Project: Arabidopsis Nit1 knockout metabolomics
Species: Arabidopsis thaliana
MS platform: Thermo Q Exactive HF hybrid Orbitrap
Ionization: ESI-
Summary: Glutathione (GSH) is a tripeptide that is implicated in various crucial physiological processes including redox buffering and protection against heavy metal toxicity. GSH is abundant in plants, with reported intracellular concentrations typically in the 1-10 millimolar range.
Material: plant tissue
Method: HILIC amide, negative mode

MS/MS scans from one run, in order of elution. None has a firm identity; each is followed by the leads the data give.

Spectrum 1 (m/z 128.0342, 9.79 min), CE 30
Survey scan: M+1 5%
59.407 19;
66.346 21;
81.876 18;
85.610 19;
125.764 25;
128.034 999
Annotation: Best ion formula, uncertain: C5H6NO3-. A better scan would help confirm this.

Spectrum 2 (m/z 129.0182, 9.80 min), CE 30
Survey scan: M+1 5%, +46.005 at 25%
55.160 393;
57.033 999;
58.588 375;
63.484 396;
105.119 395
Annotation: Best ion formula, uncertain: C5H5O4-. A better scan would help confirm this. Some main peaks are unassigned, so the spectrum may be mixed.

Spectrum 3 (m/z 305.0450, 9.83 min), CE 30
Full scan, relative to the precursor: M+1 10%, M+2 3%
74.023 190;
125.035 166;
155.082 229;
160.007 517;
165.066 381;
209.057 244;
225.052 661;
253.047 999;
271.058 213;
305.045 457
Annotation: Best ion formula, uncertain: C10H13N2O7S-.

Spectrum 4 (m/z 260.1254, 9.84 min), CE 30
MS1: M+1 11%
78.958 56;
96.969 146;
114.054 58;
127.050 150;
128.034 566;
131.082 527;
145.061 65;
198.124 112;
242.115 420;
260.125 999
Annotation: Precursor loses C5H7NO3 to 131.082. By mass alone: 128.034 C5H6NO3-, 114.054 C5H8NO2-. No confident formula. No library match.

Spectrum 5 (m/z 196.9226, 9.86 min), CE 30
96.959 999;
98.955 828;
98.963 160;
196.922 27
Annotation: Reads as inorganic or metal-containing ion.

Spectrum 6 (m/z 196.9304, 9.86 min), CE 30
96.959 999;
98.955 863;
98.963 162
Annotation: Reads as inorganic or metal-containing ion. The spectrum may be mixed.

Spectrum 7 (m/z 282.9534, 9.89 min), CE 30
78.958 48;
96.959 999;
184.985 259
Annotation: Reads as inorganic or metal-containing ion.

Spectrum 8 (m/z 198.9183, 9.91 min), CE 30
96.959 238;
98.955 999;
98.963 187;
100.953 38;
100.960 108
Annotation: Reads as inorganic or metal-containing ion.

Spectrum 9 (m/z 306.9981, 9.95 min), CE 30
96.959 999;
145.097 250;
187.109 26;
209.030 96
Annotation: Reads as inorganic or metal-containing ion.

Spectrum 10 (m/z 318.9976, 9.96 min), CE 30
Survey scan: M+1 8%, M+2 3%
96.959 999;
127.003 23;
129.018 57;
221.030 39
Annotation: Likely formula C7H12O12S ([M-H]-, ion C7H11O12S-).
Peak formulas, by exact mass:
- 96.959 = HO4S-
- 129.018 = C5H5O4-
Possible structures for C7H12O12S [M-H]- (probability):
- O=C(O)C(O)C(O)C(O)C(OS(=O)(=O)O)C(O)C(=O)O (in silico): 9%
- O=C(O)C(O)C(O)C(OS(=O)(=O)O)C(O)C(O)C(=O)O (in silico): 6%
- none of these: 85%

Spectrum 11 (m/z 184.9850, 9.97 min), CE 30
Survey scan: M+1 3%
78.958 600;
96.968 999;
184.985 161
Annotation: [M-H]- of C3H7O7P; best candidate, uncertain: 3-phosphoglyceric acid, O=C(O)C(O)COP(=O)(O)O.
Peak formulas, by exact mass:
- 78.958 = O3P-
- 96.968 = H2O4P- loss of C3H4O3
- 184.985 = C3H6O7P- (precursor)
Possible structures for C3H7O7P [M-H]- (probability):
- 3-phosphoglyceric acid, O=C(O)C(O)COP(=O)(O)O: 59%
- 2-phosphoglyceric acid, O=C(O)C(CO)OP(=O)(O)O: 22%
- phosphono 2,3-dihydroxypropanoate, O=C(OP(=O)(O)O)C(O)CO: 3%
- none of these: 16%

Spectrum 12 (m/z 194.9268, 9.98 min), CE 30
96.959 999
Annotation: Reads as inorganic or metal-containing ion. A better scan would help confirm this.

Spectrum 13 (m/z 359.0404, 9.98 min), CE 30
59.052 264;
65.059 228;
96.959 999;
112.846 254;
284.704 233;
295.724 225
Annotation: Reads as inorganic or metal-containing ion.

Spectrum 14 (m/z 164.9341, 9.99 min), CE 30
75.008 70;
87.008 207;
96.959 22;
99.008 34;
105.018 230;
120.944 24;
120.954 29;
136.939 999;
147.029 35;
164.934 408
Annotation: Reads as inorganic or metal-containing ion. A better scan would help confirm this. The spectrum may be mixed.

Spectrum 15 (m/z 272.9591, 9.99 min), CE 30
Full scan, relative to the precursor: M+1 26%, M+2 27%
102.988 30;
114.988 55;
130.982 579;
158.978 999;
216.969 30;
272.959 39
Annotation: Reads as inorganic or metal-containing ion.
